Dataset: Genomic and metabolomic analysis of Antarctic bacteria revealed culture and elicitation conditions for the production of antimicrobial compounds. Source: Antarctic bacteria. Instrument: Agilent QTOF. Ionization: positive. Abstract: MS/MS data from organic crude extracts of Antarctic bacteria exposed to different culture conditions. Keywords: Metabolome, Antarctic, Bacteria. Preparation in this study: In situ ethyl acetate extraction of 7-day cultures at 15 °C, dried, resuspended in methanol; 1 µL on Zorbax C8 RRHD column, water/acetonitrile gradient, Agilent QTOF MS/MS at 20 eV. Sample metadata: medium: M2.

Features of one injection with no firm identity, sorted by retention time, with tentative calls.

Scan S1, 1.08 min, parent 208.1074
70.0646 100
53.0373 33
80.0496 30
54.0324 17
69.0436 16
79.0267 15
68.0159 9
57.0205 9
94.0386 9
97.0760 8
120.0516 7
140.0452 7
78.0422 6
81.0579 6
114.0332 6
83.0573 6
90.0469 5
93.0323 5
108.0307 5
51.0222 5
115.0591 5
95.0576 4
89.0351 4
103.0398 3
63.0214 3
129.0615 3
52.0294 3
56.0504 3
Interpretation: Tentative composition C10H14N3O2+.
Peaks: 51.0222: C4H3+; 53.0373: C4H5+; 54.0324: C3H4N+; 69.0436: C3H5N2+; 70.0646: C4H8N+; 80.0496: C5H6N+; 93.0323: C6H5O+; 94.0386: C4H4N3+; 97.0760: C5H9N2+; 140.0452: C5H6N3O2+ (loss of C5H8)

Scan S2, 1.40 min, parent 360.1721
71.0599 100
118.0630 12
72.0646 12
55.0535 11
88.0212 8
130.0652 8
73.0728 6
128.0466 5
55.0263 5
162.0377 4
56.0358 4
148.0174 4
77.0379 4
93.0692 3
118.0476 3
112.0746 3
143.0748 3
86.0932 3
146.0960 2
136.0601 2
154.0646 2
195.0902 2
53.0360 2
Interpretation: Low-mass fragments fit 130.0652 C9H8N+, 71.0599 C3H7N2+, 55.0535 C4H7+.

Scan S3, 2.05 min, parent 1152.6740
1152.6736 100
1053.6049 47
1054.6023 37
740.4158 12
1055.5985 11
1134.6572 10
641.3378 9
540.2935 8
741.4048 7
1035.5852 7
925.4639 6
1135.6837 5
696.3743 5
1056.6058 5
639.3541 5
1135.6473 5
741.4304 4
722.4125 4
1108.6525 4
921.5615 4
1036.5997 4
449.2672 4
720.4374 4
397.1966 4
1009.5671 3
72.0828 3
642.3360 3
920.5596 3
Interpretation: Losses from the precursor: NH3 to 1135.6473, H2O to 1134.6572.

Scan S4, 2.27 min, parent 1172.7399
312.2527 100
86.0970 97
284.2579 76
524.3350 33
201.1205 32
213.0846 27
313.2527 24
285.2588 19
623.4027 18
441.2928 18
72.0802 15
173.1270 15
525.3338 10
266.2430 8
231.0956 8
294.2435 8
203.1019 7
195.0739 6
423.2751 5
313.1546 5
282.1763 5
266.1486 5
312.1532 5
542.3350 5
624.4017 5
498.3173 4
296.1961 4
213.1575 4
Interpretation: Low-mass fragments fit 86.0970 C5H12N+, 72.0802 C4H10N+. Possible markers: 86.0970 (leucine or isoleucine immonium).

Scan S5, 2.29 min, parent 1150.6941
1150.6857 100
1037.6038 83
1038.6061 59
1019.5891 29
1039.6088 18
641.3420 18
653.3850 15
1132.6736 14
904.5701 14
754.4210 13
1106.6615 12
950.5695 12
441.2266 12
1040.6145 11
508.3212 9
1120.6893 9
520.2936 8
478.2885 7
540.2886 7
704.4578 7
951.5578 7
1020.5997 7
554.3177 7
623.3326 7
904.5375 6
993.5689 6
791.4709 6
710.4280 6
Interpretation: Losses from the precursor: CH2O to 1120.6893.

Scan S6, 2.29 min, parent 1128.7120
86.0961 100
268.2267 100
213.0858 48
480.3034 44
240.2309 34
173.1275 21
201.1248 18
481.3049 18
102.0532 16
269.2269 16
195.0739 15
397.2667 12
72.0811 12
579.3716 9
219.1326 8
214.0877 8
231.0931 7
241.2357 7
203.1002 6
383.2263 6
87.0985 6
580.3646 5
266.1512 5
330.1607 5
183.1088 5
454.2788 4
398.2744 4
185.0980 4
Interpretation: Low-mass fragments fit 102.0532 C4H8NO2+, 86.0961 C5H12N+, 72.0811 C4H10N+. Possible markers: 86.0961 (leucine or isoleucine immonium).
